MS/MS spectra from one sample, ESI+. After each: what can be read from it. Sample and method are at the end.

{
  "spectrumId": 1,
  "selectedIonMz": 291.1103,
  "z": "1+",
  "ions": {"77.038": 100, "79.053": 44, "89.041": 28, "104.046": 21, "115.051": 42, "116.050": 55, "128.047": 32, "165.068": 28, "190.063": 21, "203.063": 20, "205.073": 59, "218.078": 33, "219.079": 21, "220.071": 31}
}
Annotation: Unknown. It comes off at 106 s.

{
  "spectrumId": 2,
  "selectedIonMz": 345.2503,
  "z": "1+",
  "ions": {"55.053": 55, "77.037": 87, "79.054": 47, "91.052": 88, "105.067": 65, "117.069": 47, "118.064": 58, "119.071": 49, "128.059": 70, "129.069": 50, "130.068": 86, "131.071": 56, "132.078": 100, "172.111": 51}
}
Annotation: Fragments with one fitting formula: 79.054 C6H7+, 55.053 C4H7+. It comes off at 107 s.

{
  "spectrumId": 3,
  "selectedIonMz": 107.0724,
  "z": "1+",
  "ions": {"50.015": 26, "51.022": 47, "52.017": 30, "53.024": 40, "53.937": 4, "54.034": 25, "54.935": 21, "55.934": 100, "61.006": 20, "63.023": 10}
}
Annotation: Fragments with one fitting formula: 63.023 C5H3+, 54.034 C3H4N+, 52.017 C3H2N+. It comes off at 99 s.

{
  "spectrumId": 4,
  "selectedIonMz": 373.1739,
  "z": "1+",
  "ions": {"77.037": [33, "C6H5+"], "94.063": [39, "C6H8N+"], "130.065": [71, "C9H8N+"], "154.064": [29, "C11H8N+"], "155.064": [30, "C3H11N2O5+"], "156.080": [42, "C11H10N+"], "167.072": 100, "168.078": 95, "180.076": 65, "181.083": [50, "C5H13N2O5+"], "182.092": 51, "183.093": 64, "209.103": 55, "211.117": 60}
}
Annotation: Best ion formula, uncertain: C20H25N2O5+. Estimated probability 0.63. It comes off at 69 s.

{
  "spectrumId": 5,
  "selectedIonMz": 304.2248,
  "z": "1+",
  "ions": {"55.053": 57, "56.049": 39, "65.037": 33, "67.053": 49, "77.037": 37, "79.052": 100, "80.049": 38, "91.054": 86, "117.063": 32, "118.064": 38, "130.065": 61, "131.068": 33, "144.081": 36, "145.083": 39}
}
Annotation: Fragments with one fitting formula: 144.081 C10H10N+, 56.049 C3H6N+, 55.053 C4H7+. It comes off at 109 s.

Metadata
Species: Antarctic bacteria
Instrument: Agilent QTOF
Medium: YES
Study: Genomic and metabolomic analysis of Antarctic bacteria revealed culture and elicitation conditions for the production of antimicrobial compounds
